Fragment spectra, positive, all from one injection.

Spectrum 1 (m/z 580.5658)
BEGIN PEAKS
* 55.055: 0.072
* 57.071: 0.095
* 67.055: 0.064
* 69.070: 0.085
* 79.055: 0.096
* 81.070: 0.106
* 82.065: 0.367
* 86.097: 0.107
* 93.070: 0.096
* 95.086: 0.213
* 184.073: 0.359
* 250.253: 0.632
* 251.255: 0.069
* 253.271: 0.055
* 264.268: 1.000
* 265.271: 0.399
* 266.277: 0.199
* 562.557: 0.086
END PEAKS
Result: Fragments with one fitting formula: 95.086 C7H11+, 93.070 C7H9+, 86.097 C5H12N+, 82.065 C5H8N+, 81.070 C6H9+, 79.055 C6H7+, 69.070 C5H9+, 67.055 C5H7+, 57.071 C4H9+, 55.055 C4H7+. No formula scored well. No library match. Eluted at 4.7 min.

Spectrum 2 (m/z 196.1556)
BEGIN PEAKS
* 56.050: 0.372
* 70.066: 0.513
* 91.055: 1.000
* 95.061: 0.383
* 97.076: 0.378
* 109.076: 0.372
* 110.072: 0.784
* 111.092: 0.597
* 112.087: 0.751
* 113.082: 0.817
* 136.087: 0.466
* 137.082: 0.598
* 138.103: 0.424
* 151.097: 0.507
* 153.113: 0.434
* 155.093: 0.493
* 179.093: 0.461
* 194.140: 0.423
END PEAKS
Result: Tentative composition C9H18N5+. (p = 0.88). Eluted at 4.7 min.
Peak formulas, by exact mass: 56.050 C3H6N+ loss of C6H12N4; 70.066 C4H8N+ loss of C5H10N4; 95.061 C5H7N2+ loss of C4H11N3; 97.076 C5H9N2+ loss of C4H9N3; 109.076 C6H9N2+ loss of C3H9N3; 110.072 C5H8N3+ loss of C4H10N2; 111.092 C6H11N2+ loss of C3H7N3; 112.087 C5H10N3+ loss of C4H8N2; 113.082 C4H9N4+ loss of C5H9N; 136.087 C7H10N3+ loss of C2H8N2; 137.082 C6H9N4+ loss of C3H9N; 138.103 C7H12N3+ loss of C2H6N2; 151.097 C7H11N4+ loss of C2H7N; 153.113 C7H13N4+ loss of C2H5N

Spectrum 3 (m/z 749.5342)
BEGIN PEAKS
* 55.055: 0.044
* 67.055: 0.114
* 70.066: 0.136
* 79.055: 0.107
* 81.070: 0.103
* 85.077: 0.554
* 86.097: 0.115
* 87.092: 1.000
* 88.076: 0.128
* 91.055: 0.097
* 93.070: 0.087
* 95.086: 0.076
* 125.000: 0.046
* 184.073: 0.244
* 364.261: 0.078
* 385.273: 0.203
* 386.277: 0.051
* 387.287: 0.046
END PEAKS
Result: Fragments with one fitting formula: 95.086 C7H11+, 93.070 C7H9+, 91.055 C7H7+, 88.076 C4H10NO+, 87.092 C4H11N2+, 86.097 C5H12N+, 85.077 C4H9N2+, 81.070 C6H9+, 79.055 C6H7+, 70.066 C4H8N+, 67.055 C5H7+. No formula scored well. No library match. Eluted at 4.9 min.

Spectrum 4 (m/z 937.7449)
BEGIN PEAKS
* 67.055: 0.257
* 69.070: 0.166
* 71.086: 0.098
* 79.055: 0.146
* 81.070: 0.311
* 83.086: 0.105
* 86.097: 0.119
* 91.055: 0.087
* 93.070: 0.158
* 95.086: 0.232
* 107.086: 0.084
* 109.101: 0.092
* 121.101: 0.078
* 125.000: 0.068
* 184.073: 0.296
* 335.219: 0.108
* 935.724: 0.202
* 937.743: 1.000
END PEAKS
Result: Fragments with one fitting formula: 121.101 C9H13+, 109.101 C8H13+, 107.086 C8H11+, 95.086 C7H11+, 93.070 C7H9+, 91.055 C7H7+, 86.097 C5H12N+, 83.086 C6H11+, 81.070 C6H9+, 79.055 C6H7+, 71.086 C5H11+, 69.070 C5H9+, 67.055 C5H7+. Often a marker: 91.055 (benzyl or tropylium); isomers are possible. No formula scored well. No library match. Eluted at 5.3 min.

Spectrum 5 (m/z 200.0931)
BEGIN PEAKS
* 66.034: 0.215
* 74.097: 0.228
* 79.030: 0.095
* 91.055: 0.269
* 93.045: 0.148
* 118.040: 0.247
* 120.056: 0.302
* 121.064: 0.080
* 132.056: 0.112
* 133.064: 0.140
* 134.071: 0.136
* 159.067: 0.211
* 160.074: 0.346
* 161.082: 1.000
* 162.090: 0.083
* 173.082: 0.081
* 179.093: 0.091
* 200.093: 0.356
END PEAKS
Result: Tentative composition C10H10N5+. This ion alone may not settle the call. (p = 0.56). Eluted at 5.3 min.
Peak formulas, by exact mass: 66.034 C4H4N+ loss of C6H6N4; 79.030 C4H3N2+ loss of C6H7N3; 91.055 C7H7+ loss of C3H3N5; 93.045 C5H5N2+ loss of C5H5N3; 118.040 C6H4N3+ loss of C4H6N2; 120.056 C6H6N3+ loss of C4H4N2; 132.056 C7H6N3+ loss of C3H4N2; 133.064 C7H7N3+•; 134.071 C7H8N3+ loss of C3H2N2; 159.067 C8H7N4+ loss of C2H3N; 160.074 C8H8N4+•; 161.082 C8H9N4+ loss of C2HN; 173.082 C9H9N4+ loss of HCN; 200.093 C10H10N5+ precursor

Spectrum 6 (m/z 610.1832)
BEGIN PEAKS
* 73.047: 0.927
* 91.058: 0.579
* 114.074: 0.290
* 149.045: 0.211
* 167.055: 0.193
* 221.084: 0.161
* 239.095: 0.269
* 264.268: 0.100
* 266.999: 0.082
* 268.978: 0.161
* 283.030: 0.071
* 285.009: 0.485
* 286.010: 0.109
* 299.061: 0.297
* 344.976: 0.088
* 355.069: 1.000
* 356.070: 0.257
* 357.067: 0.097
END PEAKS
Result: Reads as siloxane background ion. (p = 0.95). Eluted at 5.3 min.

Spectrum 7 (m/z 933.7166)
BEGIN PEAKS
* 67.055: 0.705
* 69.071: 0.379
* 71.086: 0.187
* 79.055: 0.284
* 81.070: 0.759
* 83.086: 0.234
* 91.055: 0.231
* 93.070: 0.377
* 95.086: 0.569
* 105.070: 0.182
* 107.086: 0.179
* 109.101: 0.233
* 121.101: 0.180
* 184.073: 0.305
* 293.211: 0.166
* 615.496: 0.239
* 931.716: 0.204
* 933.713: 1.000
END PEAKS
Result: Fragments with one fitting formula: 121.101 C9H13+, 109.101 C8H13+, 107.086 C8H11+, 105.070 C8H9+, 95.086 C7H11+, 93.070 C7H9+, 91.055 C7H7+, 83.086 C6H11+, 81.070 C6H9+, 79.055 C6H7+, 71.086 C5H11+, 69.071 C5H9+, 67.055 C5H7+. Often a marker: 91.055 (benzyl or tropylium); isomers are possible. No formula scored well. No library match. Eluted at 5.4 min.

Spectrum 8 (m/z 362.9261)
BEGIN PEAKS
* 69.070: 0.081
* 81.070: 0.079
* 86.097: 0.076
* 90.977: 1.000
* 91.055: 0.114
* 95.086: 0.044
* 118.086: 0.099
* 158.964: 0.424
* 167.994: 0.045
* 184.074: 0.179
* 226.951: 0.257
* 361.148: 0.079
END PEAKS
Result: Reads as inorganic or metal-containing ion. (p = 0.80). Eluted at 5.6 min.

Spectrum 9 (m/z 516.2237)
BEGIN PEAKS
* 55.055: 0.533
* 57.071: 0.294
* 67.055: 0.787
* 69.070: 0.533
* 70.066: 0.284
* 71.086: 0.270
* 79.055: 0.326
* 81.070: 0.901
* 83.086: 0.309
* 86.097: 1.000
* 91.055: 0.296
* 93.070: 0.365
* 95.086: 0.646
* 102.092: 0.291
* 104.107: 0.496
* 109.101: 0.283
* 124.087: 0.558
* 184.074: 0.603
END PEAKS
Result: Fragments with one fitting formula: 124.087 C6H10N3+, 109.101 C8H13+, 104.107 C5H14NO+, 102.092 C5H12NO+, 95.086 C7H11+, 93.070 C7H9+, 91.055 C7H7+, 86.097 C5H12N+, 83.086 C6H11+, 81.070 C6H9+, 79.055 C6H7+, 71.086 C5H11+, 70.066 C4H8N+, 69.070 C5H9+, 67.055 C5H7+, 57.071 C4H9+, 55.055 C4H7+. Often a marker: 104.107 (choline), 91.055 (benzyl or tropylium), 70.066 (proline immonium); isomers are possible. Candidate ion formulas, none certain: C27H34NO9+ 0.19. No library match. Eluted at 5.7 min.

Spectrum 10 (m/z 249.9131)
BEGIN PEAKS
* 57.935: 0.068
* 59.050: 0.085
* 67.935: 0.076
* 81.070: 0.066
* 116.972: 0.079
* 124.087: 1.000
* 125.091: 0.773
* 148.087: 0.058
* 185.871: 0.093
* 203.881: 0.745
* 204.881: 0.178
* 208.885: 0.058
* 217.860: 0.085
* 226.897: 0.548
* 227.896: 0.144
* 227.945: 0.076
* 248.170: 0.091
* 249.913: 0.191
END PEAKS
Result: No formula scored well. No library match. Eluted at 5.7 min.

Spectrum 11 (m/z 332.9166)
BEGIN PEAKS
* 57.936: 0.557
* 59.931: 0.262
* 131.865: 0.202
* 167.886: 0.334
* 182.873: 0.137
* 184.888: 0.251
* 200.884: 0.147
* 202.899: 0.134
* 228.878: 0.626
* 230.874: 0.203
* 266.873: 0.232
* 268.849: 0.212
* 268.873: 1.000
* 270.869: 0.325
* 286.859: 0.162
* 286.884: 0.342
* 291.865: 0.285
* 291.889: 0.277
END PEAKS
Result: Reads as inorganic or metal-containing ion. (p = 0.80). Eluted at 5.7 min.

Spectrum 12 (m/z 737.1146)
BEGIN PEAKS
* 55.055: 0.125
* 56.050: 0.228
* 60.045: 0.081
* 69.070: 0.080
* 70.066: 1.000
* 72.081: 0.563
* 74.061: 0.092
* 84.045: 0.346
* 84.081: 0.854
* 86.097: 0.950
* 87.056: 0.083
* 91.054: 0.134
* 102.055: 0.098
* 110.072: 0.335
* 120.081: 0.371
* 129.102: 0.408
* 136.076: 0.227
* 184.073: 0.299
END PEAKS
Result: Fragments with one fitting formula: 120.081 C8H10N+, 110.072 C5H8N3+, 102.055 C4H8NO2+, 91.054 C7H7+, 87.056 C3H7N2O+, 86.097 C5H12N+, 84.081 C5H10N+, 84.045 C4H6NO+, 74.061 C3H8NO+, 72.081 C4H10N+, 70.066 C4H8N+, 69.070 C5H9+, 60.045 C2H6NO+, 56.050 C3H6N+, 55.055 C4H7+. Often a marker: 120.081 (phenylalanine immonium), 110.072 (histidine immonium), 84.081 (lysine or pipecolate immonium); isomers are possible. Candidate ion formulas, none certain: C26H29N2O23+ 0.14. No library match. Eluted at 5.9 min.

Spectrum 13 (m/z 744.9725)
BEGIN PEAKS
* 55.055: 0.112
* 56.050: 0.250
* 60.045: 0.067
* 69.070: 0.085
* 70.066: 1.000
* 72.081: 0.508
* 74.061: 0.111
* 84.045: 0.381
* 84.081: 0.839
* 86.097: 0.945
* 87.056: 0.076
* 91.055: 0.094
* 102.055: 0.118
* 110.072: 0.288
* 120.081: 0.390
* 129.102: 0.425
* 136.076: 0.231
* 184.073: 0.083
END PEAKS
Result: Fragments with one fitting formula: 120.081 C8H10N+, 110.072 C5H8N3+, 102.055 C4H8NO2+, 91.055 C7H7+, 87.056 C3H7N2O+, 86.097 C5H12N+, 84.081 C5H10N+, 84.045 C4H6NO+, 74.061 C3H8NO+, 72.081 C4H10N+, 70.066 C4H8N+, 69.070 C5H9+, 60.045 C2H6NO+, 56.050 C3H6N+, 55.055 C4H7+. Often a marker: 120.081 (phenylalanine immonium), 110.072 (histidine immonium), 84.081 (lysine or pipecolate immonium); isomers are possible. No formula scored well. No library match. Eluted at 6.0 min.

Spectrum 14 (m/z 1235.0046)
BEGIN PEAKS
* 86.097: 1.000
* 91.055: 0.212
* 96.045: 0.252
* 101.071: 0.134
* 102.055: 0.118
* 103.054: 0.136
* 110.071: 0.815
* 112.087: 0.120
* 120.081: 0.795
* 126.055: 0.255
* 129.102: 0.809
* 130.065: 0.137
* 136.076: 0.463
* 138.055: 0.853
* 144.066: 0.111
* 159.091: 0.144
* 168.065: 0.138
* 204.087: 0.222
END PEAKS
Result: Fragments with one fitting formula: 159.091 C10H11N2+, 144.066 C6H10NO3+, 130.065 C9H8N+, 120.081 C8H10N+, 112.087 C5H10N3+, 110.071 C5H8N3+, 103.054 C8H7+, 102.055 C4H8NO2+, 101.071 C4H9N2O+, 96.045 C5H6NO+, 91.055 C7H7+, 86.097 C5H12N+. Often a marker: 120.081 (phenylalanine immonium), 110.071 (histidine immonium), 91.055 (benzyl or tropylium); isomers are possible. No formula scored well. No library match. Eluted at 6.0 min.

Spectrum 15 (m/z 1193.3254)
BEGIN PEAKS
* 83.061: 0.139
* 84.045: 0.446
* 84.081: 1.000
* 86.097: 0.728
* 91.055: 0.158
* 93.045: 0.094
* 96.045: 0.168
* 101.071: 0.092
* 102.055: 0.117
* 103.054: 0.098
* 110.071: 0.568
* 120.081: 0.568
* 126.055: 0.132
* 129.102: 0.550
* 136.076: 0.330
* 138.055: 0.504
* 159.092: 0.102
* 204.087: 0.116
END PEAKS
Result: Fragments with one fitting formula: 159.092 C10H11N2+, 120.081 C8H10N+, 110.071 C5H8N3+, 103.054 C8H7+, 102.055 C4H8NO2+, 101.071 C4H9N2O+, 96.045 C5H6NO+, 93.045 C5H5N2+, 91.055 C7H7+, 86.097 C5H12N+, 84.081 C5H10N+, 84.045 C4H6NO+, 83.061 C4H7N2+. Often a marker: 120.081 (phenylalanine immonium), 110.071 (histidine immonium), 91.055 (benzyl or tropylium); isomers are possible. No formula scored well. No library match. Eluted at 6.0 min.

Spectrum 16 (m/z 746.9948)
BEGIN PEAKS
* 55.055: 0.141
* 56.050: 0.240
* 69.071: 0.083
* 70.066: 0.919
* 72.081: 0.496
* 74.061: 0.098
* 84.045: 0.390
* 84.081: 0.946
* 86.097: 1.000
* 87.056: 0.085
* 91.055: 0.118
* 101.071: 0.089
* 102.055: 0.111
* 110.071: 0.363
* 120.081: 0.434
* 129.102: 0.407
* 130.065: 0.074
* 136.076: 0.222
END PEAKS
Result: Fragments with one fitting formula: 130.065 C9H8N+, 120.081 C8H10N+, 110.071 C5H8N3+, 102.055 C4H8NO2+, 101.071 C4H9N2O+, 91.055 C7H7+, 87.056 C3H7N2O+, 86.097 C5H12N+, 84.081 C5H10N+, 84.045 C4H6NO+, 74.061 C3H8NO+, 72.081 C4H10N+, 70.066 C4H8N+, 69.071 C5H9+, 56.050 C3H6N+, 55.055 C4H7+. Often a marker: 120.081 (phenylalanine immonium), 110.071 (histidine immonium), 84.081 (lysine or pipecolate immonium); isomers are possible. No formula scored well. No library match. Eluted at 6.0 min.

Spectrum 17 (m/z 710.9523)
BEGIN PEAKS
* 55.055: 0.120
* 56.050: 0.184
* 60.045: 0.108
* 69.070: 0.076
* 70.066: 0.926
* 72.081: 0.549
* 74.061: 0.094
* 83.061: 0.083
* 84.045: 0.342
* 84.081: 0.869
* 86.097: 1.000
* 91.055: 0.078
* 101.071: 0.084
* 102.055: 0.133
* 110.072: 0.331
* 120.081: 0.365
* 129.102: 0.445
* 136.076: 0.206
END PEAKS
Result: Fragments with one fitting formula: 120.081 C8H10N+, 110.072 C5H8N3+, 102.055 C4H8NO2+, 101.071 C4H9N2O+, 91.055 C7H7+, 86.097 C5H12N+, 84.081 C5H10N+, 84.045 C4H6NO+, 83.061 C4H7N2+, 74.061 C3H8NO+, 72.081 C4H10N+, 70.066 C4H8N+, 69.070 C5H9+, 60.045 C2H6NO+, 56.050 C3H6N+, 55.055 C4H7+. Often a marker: 120.081 (phenylalanine immonium), 110.072 (histidine immonium), 86.097 (leucine or isoleucine immonium); isomers are possible. No formula scored well. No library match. Eluted at 6.0 min.

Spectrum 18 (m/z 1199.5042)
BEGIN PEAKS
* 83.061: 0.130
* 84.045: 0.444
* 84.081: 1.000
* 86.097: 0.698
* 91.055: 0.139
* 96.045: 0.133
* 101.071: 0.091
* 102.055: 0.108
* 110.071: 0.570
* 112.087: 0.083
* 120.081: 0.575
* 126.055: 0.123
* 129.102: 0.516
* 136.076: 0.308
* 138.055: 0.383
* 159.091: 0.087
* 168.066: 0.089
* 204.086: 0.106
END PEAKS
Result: Fragments with one fitting formula: 159.091 C10H11N2+, 120.081 C8H10N+, 112.087 C5H10N3+, 110.071 C5H8N3+, 102.055 C4H8NO2+, 101.071 C4H9N2O+, 96.045 C5H6NO+, 91.055 C7H7+, 86.097 C5H12N+, 84.081 C5H10N+, 84.045 C4H6NO+, 83.061 C4H7N2+. Often a marker: 120.081 (phenylalanine immonium), 110.071 (histidine immonium), 86.097 (leucine or isoleucine immonium); isomers are possible. No formula scored well. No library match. Eluted at 6.0 min.

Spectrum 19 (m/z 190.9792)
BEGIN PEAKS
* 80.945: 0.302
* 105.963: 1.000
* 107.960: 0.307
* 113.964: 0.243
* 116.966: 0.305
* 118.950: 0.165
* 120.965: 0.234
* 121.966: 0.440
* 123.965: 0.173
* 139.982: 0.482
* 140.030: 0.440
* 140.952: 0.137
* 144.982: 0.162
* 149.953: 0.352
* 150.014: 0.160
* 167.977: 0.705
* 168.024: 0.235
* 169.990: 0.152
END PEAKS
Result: Reads as inorganic or metal-containing ion. (p = 0.65). Eluted at 6.0 min.

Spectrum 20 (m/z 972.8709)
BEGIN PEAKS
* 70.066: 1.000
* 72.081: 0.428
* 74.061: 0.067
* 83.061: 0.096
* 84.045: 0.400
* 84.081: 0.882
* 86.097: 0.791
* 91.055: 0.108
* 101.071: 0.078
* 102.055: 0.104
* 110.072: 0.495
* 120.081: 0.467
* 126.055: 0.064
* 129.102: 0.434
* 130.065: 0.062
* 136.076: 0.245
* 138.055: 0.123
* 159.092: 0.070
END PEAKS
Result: Fragments with one fitting formula: 159.092 C10H11N2+, 130.065 C9H8N+, 120.081 C8H10N+, 110.072 C5H8N3+, 102.055 C4H8NO2+, 101.071 C4H9N2O+, 91.055 C7H7+, 86.097 C5H12N+, 84.081 C5H10N+, 84.045 C4H6NO+, 83.061 C4H7N2+, 74.061 C3H8NO+, 72.081 C4H10N+, 70.066 C4H8N+. Often a marker: 120.081 (phenylalanine immonium), 110.072 (histidine immonium), 86.097 (leucine or isoleucine immonium); isomers are possible. No formula scored well. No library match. Eluted at 6.0 min.

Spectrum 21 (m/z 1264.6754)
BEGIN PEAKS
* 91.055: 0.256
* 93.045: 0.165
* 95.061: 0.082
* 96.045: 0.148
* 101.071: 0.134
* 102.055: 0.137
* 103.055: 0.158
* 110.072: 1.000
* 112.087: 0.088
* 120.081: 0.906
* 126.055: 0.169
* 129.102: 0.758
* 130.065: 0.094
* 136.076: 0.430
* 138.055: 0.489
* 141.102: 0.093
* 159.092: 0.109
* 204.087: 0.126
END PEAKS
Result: Fragments with one fitting formula: 159.092 C10H11N2+, 130.065 C9H8N+, 120.081 C8H10N+, 112.087 C5H10N3+, 110.072 C5H8N3+, 103.055 C8H7+, 102.055 C4H8NO2+, 101.071 C4H9N2O+, 96.045 C5H6NO+, 95.061 C5H7N2+, 93.045 C5H5N2+, 91.055 C7H7+. Often a marker: 120.081 (phenylalanine immonium), 110.072 (histidine immonium), 91.055 (benzyl or tropylium); isomers are possible. No formula scored well. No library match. Eluted at 6.0 min.

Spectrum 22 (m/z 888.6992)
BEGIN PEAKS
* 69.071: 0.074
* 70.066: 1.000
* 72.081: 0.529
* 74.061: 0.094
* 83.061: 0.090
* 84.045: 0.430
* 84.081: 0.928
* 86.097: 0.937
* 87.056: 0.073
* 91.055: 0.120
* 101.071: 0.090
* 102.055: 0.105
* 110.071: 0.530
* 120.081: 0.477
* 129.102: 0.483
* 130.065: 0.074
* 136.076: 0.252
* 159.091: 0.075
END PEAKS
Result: Fragments with one fitting formula: 159.091 C10H11N2+, 130.065 C9H8N+, 120.081 C8H10N+, 110.071 C5H8N3+, 102.055 C4H8NO2+, 101.071 C4H9N2O+, 91.055 C7H7+, 87.056 C3H7N2O+, 86.097 C5H12N+, 84.081 C5H10N+, 84.045 C4H6NO+, 83.061 C4H7N2+, 74.061 C3H8NO+, 72.081 C4H10N+, 70.066 C4H8N+, 69.071 C5H9+. Often a marker: 120.081 (phenylalanine immonium), 110.071 (histidine immonium), 86.097 (leucine or isoleucine immonium); isomers are possible. No formula scored well. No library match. Eluted at 6.0 min.

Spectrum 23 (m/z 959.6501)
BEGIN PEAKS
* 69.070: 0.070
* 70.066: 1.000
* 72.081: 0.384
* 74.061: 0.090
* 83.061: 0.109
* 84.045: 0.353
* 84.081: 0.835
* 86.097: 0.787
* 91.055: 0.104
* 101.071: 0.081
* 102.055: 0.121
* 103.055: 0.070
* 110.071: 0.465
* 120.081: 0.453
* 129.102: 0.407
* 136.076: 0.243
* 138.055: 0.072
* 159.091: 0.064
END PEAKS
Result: Fragments with one fitting formula: 120.081 C8H10N+, 110.071 C5H8N3+, 103.055 C8H7+, 102.055 C4H8NO2+, 101.071 C4H9N2O+, 91.055 C7H7+, 86.097 C5H12N+, 84.081 C5H10N+, 84.045 C4H6NO+, 83.061 C4H7N2+, 74.061 C3H8NO+, 72.081 C4H10N+, 70.066 C4H8N+, 69.070 C5H9+. Often a marker: 120.081 (phenylalanine immonium), 110.071 (histidine immonium), 86.097 (leucine or isoleucine immonium); isomers are possible. No formula scored well. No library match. Eluted at 6.1 min.

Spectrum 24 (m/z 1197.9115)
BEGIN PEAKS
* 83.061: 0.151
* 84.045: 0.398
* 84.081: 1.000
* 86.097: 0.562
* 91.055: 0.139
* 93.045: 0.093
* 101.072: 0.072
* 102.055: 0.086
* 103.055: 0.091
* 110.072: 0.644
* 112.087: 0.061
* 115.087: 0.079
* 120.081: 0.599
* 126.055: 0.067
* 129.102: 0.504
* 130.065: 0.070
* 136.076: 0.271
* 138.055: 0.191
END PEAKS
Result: Fragments with one fitting formula: 130.065 C9H8N+, 120.081 C8H10N+, 115.087 C5H11N2O+, 112.087 C5H10N3+, 110.072 C5H8N3+, 103.055 C8H7+, 102.055 C4H8NO2+, 101.072 C4H9N2O+, 93.045 C5H5N2+, 91.055 C7H7+, 86.097 C5H12N+, 84.081 C5H10N+, 84.045 C4H6NO+, 83.061 C4H7N2+. Often a marker: 120.081 (phenylalanine immonium), 110.072 (histidine immonium), 86.097 (leucine or isoleucine immonium); isomers are possible. No formula scored well. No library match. Eluted at 6.1 min.

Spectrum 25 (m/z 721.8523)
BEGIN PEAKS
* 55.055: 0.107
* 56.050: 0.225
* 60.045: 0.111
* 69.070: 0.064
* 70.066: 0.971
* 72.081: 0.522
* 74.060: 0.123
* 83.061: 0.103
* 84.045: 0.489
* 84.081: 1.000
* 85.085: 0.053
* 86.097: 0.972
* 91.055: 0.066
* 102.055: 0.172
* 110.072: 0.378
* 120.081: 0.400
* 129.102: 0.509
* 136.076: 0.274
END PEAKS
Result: Fragments with one fitting formula: 136.076 C8H10NO+, 120.081 C8H10N+, 110.072 C5H8N3+, 102.055 C4H8NO2+, 91.055 C7H7+, 86.097 C5H12N+, 84.081 C5H10N+, 84.045 C4H6NO+, 83.061 C4H7N2+, 74.060 C3H8NO+, 72.081 C4H10N+, 70.066 C4H8N+, 69.070 C5H9+, 60.045 C2H6NO+, 56.050 C3H6N+, 55.055 C4H7+. Often a marker: 136.076 (tyrosine immonium), 120.081 (phenylalanine immonium), 110.072 (histidine immonium); isomers are possible. No formula scored well. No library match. Eluted at 6.1 min.

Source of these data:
Acquired on: Q Exactive
Method: C8 column, positive mode, Q Exactive
Run type: pooled QC
Data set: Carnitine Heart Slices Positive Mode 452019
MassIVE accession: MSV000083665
